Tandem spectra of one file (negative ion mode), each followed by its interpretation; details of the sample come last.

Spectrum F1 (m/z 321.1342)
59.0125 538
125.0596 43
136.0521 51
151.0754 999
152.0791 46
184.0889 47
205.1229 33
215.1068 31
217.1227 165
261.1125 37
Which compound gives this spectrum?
C17H21O6-; most likely C17H22O6 as [M-H]-. No structure assigned. CE 27.5.

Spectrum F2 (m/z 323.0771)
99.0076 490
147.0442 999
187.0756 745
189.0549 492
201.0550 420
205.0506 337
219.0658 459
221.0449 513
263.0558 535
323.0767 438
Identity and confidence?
Mass differences fit C2H4O2 to 263.0558. Formula: undetermined. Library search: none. CE 27.5.

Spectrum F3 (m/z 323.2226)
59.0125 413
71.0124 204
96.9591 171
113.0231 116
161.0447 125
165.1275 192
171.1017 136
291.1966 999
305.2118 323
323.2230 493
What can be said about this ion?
The ion is C19H31O4-. CE 27.5.

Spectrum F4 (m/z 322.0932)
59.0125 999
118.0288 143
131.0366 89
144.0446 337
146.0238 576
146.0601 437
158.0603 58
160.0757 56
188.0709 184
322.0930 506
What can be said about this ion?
Tentative composition C15H16NO7-. CE 27.5.

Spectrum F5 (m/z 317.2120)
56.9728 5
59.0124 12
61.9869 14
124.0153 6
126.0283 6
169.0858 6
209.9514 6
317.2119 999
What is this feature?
Tentative composition C20H29O3-. CE 27.5.

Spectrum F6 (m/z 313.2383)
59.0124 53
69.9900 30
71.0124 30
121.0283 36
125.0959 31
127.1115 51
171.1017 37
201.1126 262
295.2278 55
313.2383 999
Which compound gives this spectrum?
Tentative composition C18H33O4-. This spectrum alone may not be enough to confirm it. CE 27.5.

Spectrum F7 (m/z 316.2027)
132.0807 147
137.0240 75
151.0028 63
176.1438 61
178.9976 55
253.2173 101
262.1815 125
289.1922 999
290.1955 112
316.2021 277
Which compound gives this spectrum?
Mass differences fit HCN to 289.1922. Tentative formulas, best first: C18H26N3O2- (score 0.37, explains 35%). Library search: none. CE 27.5.

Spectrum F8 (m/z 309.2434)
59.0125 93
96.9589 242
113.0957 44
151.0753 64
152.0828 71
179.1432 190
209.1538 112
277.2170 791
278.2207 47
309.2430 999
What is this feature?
Mass differences fit CH4O to 277.2170. Formula: undetermined. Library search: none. CE 27.5.

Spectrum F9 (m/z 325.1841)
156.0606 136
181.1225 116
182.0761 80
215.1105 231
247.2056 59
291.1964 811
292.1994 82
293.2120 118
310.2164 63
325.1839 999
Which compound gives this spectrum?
C18H29O3S-; most likely C18H30O3S as [M-H]-. No structure assigned. CE 27.5.
Peaks:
m/z 325.1839 precursor
m/z 293.2120 C18H29O3- (loss of S)
m/z 291.1964 C18H27O3- (loss of H2S)

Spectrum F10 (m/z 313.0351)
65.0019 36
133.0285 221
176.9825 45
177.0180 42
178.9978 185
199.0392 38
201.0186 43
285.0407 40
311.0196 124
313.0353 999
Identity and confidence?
The ion is C16H9O7-. CE 27.5.

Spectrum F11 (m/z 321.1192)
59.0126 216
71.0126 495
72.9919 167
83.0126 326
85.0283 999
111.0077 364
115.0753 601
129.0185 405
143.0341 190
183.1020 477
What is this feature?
Tentative composition C13H21O9-. CE 27.5.

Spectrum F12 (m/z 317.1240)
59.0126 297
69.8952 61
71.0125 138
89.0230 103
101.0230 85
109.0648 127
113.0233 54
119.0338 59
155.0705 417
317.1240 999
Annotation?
C14H21O8-; most likely C14H22O8 as [M-H]-. No structure assigned. CE 27.5.

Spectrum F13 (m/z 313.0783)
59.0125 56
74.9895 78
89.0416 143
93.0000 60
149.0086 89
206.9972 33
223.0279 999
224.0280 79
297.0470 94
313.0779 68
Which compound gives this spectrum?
Tentative formulas, best first: C14H18ClN2O2S- (score 0.23, explains 40%). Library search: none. CE 27.5.

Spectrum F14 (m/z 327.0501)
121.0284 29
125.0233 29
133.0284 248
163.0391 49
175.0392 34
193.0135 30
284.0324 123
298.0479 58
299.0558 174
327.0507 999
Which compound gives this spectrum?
Mass differences fit CO to 299.0558. Tentative formulas, best first: C11H12N4O6P- (score 0.23, explains 100%); C12H12ClN4O5- (score 0.13, explains 100%). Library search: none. CE 27.5.

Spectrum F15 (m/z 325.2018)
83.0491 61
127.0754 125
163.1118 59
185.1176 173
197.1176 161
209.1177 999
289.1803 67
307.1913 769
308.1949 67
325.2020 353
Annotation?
Tentative composition C18H29O5-. This spectrum alone may not be enough to confirm it. CE 27.5.

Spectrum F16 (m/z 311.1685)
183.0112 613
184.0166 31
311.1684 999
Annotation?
Tentative composition C17H27O3S-. This spectrum alone may not be enough to confirm it. CE 27.5.

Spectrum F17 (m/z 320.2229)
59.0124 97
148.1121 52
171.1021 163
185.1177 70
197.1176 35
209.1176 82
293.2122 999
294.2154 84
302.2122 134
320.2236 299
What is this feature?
Tentative composition C19H30NO3-. CE 27.5.
Peaks:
m/z 320.2236 precursor
m/z 293.2122 C18H29O3- (loss of HCN)
m/z 185.1177 C10H17O3-
m/z 171.1021 C9H15O3-

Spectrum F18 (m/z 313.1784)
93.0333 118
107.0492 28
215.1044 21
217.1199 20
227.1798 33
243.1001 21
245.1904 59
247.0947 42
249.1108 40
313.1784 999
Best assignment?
Mass differences fit C3H2O3 to 227.1798. Formula: undetermined. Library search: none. CE 27.5.

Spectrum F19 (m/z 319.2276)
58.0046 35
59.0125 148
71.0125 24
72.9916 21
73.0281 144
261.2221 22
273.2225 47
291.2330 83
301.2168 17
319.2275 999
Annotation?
Mass differences fit H2O to 301.2168, CO to 291.2330, CH2O2 to 273.2225. Formula: undetermined. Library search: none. CE 27.5.

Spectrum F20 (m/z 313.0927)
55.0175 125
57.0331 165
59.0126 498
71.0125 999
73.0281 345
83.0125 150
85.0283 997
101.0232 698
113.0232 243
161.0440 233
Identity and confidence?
C14H17O8-; most likely C14H18O8 as [M-H]-. No structure assigned. CE 27.5.

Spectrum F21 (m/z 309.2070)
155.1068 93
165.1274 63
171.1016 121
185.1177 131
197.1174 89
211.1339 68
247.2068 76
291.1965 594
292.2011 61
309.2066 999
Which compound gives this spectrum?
Mass differences fit H2O to 291.1965. Tentative formulas, best first: C18H29O4- (score 0.97, explains 29%). Under C18H29O4-: fragment formulas: 291.1965 C18H27O3-, 247.2068 C17H27O-, 211.1339 C12H19O3-. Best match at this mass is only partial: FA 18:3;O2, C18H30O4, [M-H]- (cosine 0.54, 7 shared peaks). CE 27.5.

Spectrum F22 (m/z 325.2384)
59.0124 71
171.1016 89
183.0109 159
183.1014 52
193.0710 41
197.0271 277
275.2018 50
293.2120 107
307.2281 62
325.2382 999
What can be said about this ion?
Mass differences fit H2O to 307.2281, CH4O to 293.2120. Formula: undetermined. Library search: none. CE 27.5.

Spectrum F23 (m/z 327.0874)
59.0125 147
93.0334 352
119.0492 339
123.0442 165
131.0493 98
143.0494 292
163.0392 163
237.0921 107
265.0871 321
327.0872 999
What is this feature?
Formula: undetermined. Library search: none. CE 27.5.

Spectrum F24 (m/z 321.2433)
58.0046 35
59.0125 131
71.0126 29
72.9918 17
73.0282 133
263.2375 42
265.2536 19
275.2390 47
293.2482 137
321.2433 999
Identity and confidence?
Mass differences fit CO to 293.2482, CH2O2 to 275.2390. Formula: undetermined. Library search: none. CE 27.5.

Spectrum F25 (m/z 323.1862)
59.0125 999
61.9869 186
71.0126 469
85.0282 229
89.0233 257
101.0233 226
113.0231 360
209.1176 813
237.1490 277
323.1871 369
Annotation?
The ion is C18H27O5-. CE 27.5.

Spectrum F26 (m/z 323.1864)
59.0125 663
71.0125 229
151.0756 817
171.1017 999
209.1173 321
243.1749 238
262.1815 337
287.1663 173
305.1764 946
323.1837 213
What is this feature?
Mass differences fit H2O to 305.1764, 2 H2O to 287.1663. Formula: undetermined. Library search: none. CE 27.5.

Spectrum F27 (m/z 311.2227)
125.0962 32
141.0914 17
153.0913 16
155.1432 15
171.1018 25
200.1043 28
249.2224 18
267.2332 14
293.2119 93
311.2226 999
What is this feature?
The ion is C18H31O4-. CE 27.5.

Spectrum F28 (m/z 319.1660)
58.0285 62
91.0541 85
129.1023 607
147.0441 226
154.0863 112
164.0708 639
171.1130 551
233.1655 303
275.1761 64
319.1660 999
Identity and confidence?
Mass differences fit CO2 to 275.1761, C3H2O3 to 233.1655. Formula: undetermined. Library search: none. CE 27.5.

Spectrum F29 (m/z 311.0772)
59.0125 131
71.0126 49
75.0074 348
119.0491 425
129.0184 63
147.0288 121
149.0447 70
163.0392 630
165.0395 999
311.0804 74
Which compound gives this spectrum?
Tentative composition C14H15O8-. This spectrum alone may not be enough to confirm it. CE 27.5.

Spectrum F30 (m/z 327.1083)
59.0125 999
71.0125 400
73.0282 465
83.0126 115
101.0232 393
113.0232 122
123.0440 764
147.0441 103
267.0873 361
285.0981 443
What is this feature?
The ion is C15H19O8-. CE 27.5.

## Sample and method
Organism listed for the study: Passiflora edulis
MS platform: Q Exactive
Title: Reference metabolome of Passiflora edulis, several tissues, redundant spectra removed
